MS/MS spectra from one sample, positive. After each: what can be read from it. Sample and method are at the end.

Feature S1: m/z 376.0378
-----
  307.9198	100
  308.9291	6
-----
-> Composition C15H17Cl3N3O2+; not identified further. A better scan would help confirm this. Some main peaks are unassigned, so the spectrum may be mixed. It comes off at 1468 s. CE 35.

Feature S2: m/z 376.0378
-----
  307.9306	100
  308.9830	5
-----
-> Composition C15H17Cl3N3O2+; not identified further. A better scan would help confirm this. Some main peaks are unassigned, so the spectrum may be mixed. It comes off at 1473 s. CE 35.

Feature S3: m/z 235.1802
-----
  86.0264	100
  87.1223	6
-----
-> Best ion formula, uncertain: C14H23N2O+. Some main peaks are unassigned, so the spectrum may be mixed. It comes off at 1469 s. CE 35.

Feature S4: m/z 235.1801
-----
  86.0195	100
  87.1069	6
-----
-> Best ion formula, uncertain: C14H23N2O+. Some main peaks are unassigned, so the spectrum may be mixed. It comes off at 1473 s. CE 35.

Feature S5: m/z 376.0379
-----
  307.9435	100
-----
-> Composition C15H17Cl3N3O2+; not identified further. A better scan would help confirm this. Some main peaks are unassigned, so the spectrum may be mixed. It comes off at 1466 s. CE 35.

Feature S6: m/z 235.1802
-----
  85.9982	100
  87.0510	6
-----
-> Best ion formula, uncertain: C14H23N2O+. Some main peaks are unassigned, so the spectrum may be mixed. It comes off at 1466 s. CE 35.

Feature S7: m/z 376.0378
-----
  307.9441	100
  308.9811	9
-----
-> Composition C15H17Cl3N3O2+; not identified further. A better scan would help confirm this. Some main peaks are unassigned, so the spectrum may be mixed. It comes off at 1471 s. CE 35.

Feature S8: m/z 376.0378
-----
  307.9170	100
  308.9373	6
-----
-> Composition C15H17Cl3N3O2+; not identified further. A better scan would help confirm this. Some main peaks are unassigned, so the spectrum may be mixed. It comes off at 1464 s. CE 35.

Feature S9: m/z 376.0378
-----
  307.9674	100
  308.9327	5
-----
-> [M+H]+ of C15H16Cl3N3O2; best candidate, uncertain: Prochloraz, CCCN(CCOc1c(Cl)cc(Cl)cc1Cl)C(=O)n1ccnc1. A better scan would help confirm this. Confidence 0.69. It comes off at 1476 s. CE 35.
Possible structures for C15H16Cl3N3O2 [M+H]+ (probability): Prochloraz, CCCN(CCOc1c(Cl)cc(Cl)cc1Cl)C(=O)n1ccnc1: 0.69 | CC(C)N(CCOc1c(Cl)cc(Cl)cc1Cl)C(=O)n1ccnc1: 0.04 | not listed: 0.27

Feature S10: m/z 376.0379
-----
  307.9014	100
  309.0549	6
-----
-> Composition C15H17Cl3N3O2+; not identified further. A better scan would help confirm this. Some main peaks are unassigned, so the spectrum may be mixed. It comes off at 1475 s. CE 35.

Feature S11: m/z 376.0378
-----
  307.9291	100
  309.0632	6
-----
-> Composition C15H17Cl3N3O2+; not identified further. A better scan would help confirm this. Some main peaks are unassigned, so the spectrum may be mixed. It comes off at 1461 s. CE 35.

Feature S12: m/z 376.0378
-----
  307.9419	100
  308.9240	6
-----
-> Composition C15H17Cl3N3O2+; not identified further. A better scan would help confirm this. Some main peaks are unassigned, so the spectrum may be mixed. It comes off at 1463 s. CE 35.

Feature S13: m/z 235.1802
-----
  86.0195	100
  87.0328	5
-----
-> Best ion formula, uncertain: C14H23N2O+. Some main peaks are unassigned, so the spectrum may be mixed. It comes off at 1475 s. CE 35.

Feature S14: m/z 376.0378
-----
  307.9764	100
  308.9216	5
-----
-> [M+H]+ of C15H16Cl3N3O2; best candidate, uncertain: Prochloraz, CCCN(CCOc1c(Cl)cc(Cl)cc1Cl)C(=O)n1ccnc1. A better scan would help confirm this. Confidence 0.69. It comes off at 1478 s. CE 35.
Possible structures for C15H16Cl3N3O2 [M+H]+ (probability): Prochloraz, CCCN(CCOc1c(Cl)cc(Cl)cc1Cl)C(=O)n1ccnc1: 0.69 | CC(C)N(CCOc1c(Cl)cc(Cl)cc1Cl)C(=O)n1ccnc1: 0.04 | not listed: 0.27
Peak assignments: 307.9764 C10H9Cl3N3O2+ (C5H8 lost)

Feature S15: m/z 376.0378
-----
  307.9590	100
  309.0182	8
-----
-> Composition C15H17Cl3N3O2+; not identified further. A better scan would help confirm this. Some main peaks are unassigned, so the spectrum may be mixed. It comes off at 1470 s. CE 35.

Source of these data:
Organism listed for the study: Cucurbita maxima
Mass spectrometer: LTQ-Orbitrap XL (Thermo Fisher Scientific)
Run details: organism: Cucurbita maxima; tissue: fruit; isolate: KDRI2022_SE67_CM0001
Title: LC-MS analysis of boiled squash
